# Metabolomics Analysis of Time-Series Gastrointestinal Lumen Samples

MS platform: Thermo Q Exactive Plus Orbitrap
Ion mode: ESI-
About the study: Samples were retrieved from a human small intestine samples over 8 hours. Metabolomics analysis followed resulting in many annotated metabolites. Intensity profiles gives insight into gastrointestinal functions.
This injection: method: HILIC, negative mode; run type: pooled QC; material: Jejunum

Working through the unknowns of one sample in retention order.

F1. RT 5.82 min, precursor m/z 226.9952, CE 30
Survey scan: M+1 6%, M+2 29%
57.033:141[C3H5O-] 68.996:50[C3HO2-] 71.012:80[C3H3O2-] 83.012:58[C4H3O2-] 85.028:148[C4H5O2-] 99.007:939[C4H3O3-] 101.023:51[C4H5O3-] 111.007:480[C5H3O3-] 112.986:999[C4HO4-] 129.018:330[C5H5O4-] 142.998:116[C5H3O5-] 153.055:127 173.008:238[C6H5O6-] 191.018:44[C6H7O7-] 226.996:61[C6H8ClO7- (precursor)]
Call: Likely formula C6H9ClO7 ([M-H]-, ion C6H8ClO7-). Estimated probability 0.81.
Ranked candidates: O=C1OC(C(O)CO)C2(O)OC12O as [M+Cl]-: 8%; 5-[(1S)-1,2-dihydroxyethyl]-4-hydroperoxyoxolane-2,3-dione, O=C1OC(C(O)CO)C(OO)C1=O as [M+Cl]-: 7%; 5-[(1S)-1,2-dihydroxyethyl]-3,3-dihydroxyoxolane-2,4-dione, O=C1OC(C(O)CO)C(=O)C1(O)O as [M+Cl]-: 6%; O=C(O)C(O)C(O)C(Cl)C(O)C(=O)O as [M-H]- (in silico): 4%; not listed: 75%

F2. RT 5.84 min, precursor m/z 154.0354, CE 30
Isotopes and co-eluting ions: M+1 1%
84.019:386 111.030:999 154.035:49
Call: Ion formula probably C4H4N5O2-. Estimated probability 0.51.
Ranked candidates for C4H5N5O2 [M-H]-: 2,4-diamino-5-nitroso-1H-pyrimidin-6-one, Nc1nc(N)c(N=O)c(=O)[nH]1: 35%; not listed: 65%

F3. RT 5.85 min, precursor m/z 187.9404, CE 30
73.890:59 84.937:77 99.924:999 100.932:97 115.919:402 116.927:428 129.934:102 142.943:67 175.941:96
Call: Likely inorganic or metal-containing ion. Estimated probability 0.80.

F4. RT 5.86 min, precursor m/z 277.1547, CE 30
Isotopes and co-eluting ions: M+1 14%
91.054:49[C7H7-] 130.086:340[C6H12NO2-] 141.102:289[C7H13N2O-] 175.822:28 277.155:999[C15H21N2O3- (precursor)]
Call: [M-H]- of C15H22N2O3; a weak lead is H-Phe-Leu-OH, CC(C)CC(NC(=O)C(N)Cc1ccccc1)C(=O)O or something close to it. Likely class: Carboxylic acids and derivatives. Estimated probability 0.68.
Ranked candidates for C15H22N2O3 [M-H]-: H-Phe-Leu-OH, CC(C)CC(NC(=O)C(N)Cc1ccccc1)C(=O)O: 18%; Phenylalanylisoleucine, CCC(C)C(NC(=O)C(N)Cc1ccccc1)C(=O)O: 12%; not listed: 70%

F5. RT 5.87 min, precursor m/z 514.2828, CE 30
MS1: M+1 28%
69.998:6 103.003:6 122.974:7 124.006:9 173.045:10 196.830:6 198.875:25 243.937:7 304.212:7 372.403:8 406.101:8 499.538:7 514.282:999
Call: Ion formula probably C26H44NO7S-. A better scan would help confirm this.

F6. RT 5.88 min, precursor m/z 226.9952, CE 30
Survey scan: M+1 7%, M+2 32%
57.033:144[C3H5O-] 71.012:222[C3H3O2-] 73.028:59[C3H5O2-] 83.012:78[C4H3O2-] 85.028:176[C4H5O2-] 99.007:975[C4H3O3-] 111.007:552[C5H3O3-] 112.986:999[C4HO4-] 121.064:67 129.017:318[C5H5O4-] 142.997:67[C5H3O5-] 173.008:218[C6H5O6-] 226.995:130[C6H8ClO7- (precursor)]
Call: Likely formula C6H9ClO7 ([M-H]-, ion C6H8ClO7-). Estimated probability 0.81.
Ranked candidates: O=C1OC(C(O)CO)C2(O)OC12O as [M+Cl]-: 8%; 5-[(1S)-1,2-dihydroxyethyl]-4-hydroperoxyoxolane-2,3-dione, O=C1OC(C(O)CO)C(OO)C1=O as [M+Cl]-: 7%; 5-[(1S)-1,2-dihydroxyethyl]-3,3-dihydroxyoxolane-2,4-dione, O=C1OC(C(O)CO)C(=O)C1(O)O as [M+Cl]-: 6%; O=C(O)C(O)C(O)C(Cl)C(O)C(=O)O as [M-H]- (in silico): 4%; not listed: 75%

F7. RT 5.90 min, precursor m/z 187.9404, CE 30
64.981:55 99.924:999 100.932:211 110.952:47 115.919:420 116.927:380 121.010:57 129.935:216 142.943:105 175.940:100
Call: Likely inorganic or metal-containing ion. Estimated probability 0.80.

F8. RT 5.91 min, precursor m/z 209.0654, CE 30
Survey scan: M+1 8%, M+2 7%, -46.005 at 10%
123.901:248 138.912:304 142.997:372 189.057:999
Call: Composition C7H13O7-; not identified further. A better scan would help confirm this. Much of the strong signal is not assigned to this ion.

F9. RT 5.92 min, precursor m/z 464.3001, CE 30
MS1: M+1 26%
74.023:351[C2H4NO2-] 267.232:48[C17H31O2-] 464.300:999[C26H42NO6- (precursor)]
Call: Likely formula C26H43NO6 ([M-H]-, ion C26H42NO6-). Likely class: Steroids and steroid derivatives. Estimated probability 0.78.
Ranked candidates for C26H43NO6 [M-H]-: CC(CCC(=O)NCC(=O)O)C1CCC2C3CC(O)C4C(O)CCCC4(C)C3CC(O)C12C: 7%; CC(CCC(=O)NCC(=O)O)C1CCC2C3C(O)CC4CC(O)CCC4(C)C3CC(C)C12O: 5%; CC(CCC(=O)NCC(=O)O)C1CCC2C3CC(O)C4CC(O)CCC4(C)C3CC(O)C12C: 5%; glycohyocholic acid, CC(CCC(=O)NCC(=O)O)C1CCC2C3C(O)C(O)C4CC(O)CCC4(C)C3CCC12C: 4%; not listed: 79%

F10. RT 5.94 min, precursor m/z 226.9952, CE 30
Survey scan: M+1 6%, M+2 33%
57.033:101[C3H5O-] 71.012:194[C3H3O2-] 83.013:77[C4H3O2-] 85.028:182[C4H5O2-] 99.007:999[C4H3O3-] 111.007:604[C5H3O3-] 112.986:958[C4HO4-] 121.065:170 129.017:310[C5H5O4-] 142.997:48[C5H3O5-] 165.054:71 173.008:280[C6H5O6-] 226.996:160[C6H8ClO7- (precursor)]
Call: Likely formula C6H9ClO7 ([M-H]-, ion C6H8ClO7-). Estimated probability 0.80.
Ranked candidates: O=C1OC(C(O)CO)C2(O)OC12O as [M+Cl]-: 8%; 5-[(1S)-1,2-dihydroxyethyl]-4-hydroperoxyoxolane-2,3-dione, O=C1OC(C(O)CO)C(OO)C1=O as [M+Cl]-: 7%; 5-[(1S)-1,2-dihydroxyethyl]-3,3-dihydroxyoxolane-2,4-dione, O=C1OC(C(O)CO)C(=O)C1(O)O as [M+Cl]-: 6%; O=C(O)C(O)C(O)C(Cl)C(O)C(=O)O as [M-H]- (in silico): 4%; not listed: 75%

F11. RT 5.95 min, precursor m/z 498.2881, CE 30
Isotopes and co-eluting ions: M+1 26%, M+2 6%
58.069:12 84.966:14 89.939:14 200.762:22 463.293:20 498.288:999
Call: Ion formula probably C26H44NO6S-.

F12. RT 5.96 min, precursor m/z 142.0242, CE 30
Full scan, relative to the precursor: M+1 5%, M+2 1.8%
84.088:569 97.003:999[C3HN2O2-] 99.018:604[C3H3N2O2-]
Call: Ion formula probably C4H4N3O3-. A better scan would help confirm this. Estimated probability 0.68.

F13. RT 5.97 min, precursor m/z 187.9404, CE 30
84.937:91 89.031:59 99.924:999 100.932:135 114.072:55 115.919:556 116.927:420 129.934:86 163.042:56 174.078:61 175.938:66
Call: Likely inorganic or metal-containing ion. Estimated probability 0.80.

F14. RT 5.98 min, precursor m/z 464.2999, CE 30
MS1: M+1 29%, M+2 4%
74.023:420[C2H4NO2-] 464.300:999[C26H42NO6- (precursor)]
Call: [M-H]- of C26H43NO6; probably glycocholic acid, CC(CCC(=O)NCC(=O)O)C1CCC2C3C(O)CC4CC(O)CCC4(C)C3CC(O)C12C or a near isomer. Likely class: Steroids and steroid derivatives. Estimated probability 0.83.
Ranked candidates for C26H43NO6 [M-H]-: glycohyocholic acid, CC(CCC(=O)NCC(=O)O)C1CCC2C3C(O)C(O)C4CC(O)CCC4(C)C3CCC12C: 10%; glycocholic acid, CC(CCC(=O)NCC(=O)O)C1CCC2C3C(O)CC4CC(O)CCC4(C)C3CC(O)C12C: 7%; CC(CCC(=O)NCC(=O)O)C1CCC2C3(O)CCC4CC(O)CCC4(C)C3CC(O)C12C: 5%; CC(CCC(=O)NCC(=O)O)C1CCC2C3CC(O)C4CC(O)CCC4(C)C3CC(O)C12C: 3%; not listed: 75%

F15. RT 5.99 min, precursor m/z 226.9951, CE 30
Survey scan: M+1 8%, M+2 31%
57.033:167[C3H5O-] 71.012:166[C3H3O2-] 73.028:51[C3H5O2-] 83.012:64[C4H3O2-] 85.028:76[C4H5O2-] 99.007:838[C4H3O3-] 111.007:514[C5H3O3-] 112.986:999[C4HO4-] 129.017:301[C5H5O4-] 142.998:140[C5H3O5-] 151.176:40 173.008:231[C6H5O6-] 201.952:59 226.994:78[C6H8ClO7- (precursor)]
Call: Likely formula C6H9ClO7 ([M-H]-, ion C6H8ClO7-). Estimated probability 0.81.
Ranked candidates: O=C1OC(C(O)CO)C2(O)OC12O as [M+Cl]-: 8%; 5-[(1S)-1,2-dihydroxyethyl]-4-hydroperoxyoxolane-2,3-dione, O=C1OC(C(O)CO)C(OO)C1=O as [M+Cl]-: 7%; 5-[(1S)-1,2-dihydroxyethyl]-3,3-dihydroxyoxolane-2,4-dione, O=C1OC(C(O)CO)C(=O)C1(O)O as [M+Cl]-: 6%; O=C(O)C(O)C(O)C(Cl)C(O)C(=O)O as [M-H]- (in silico): 4%; not listed: 75%
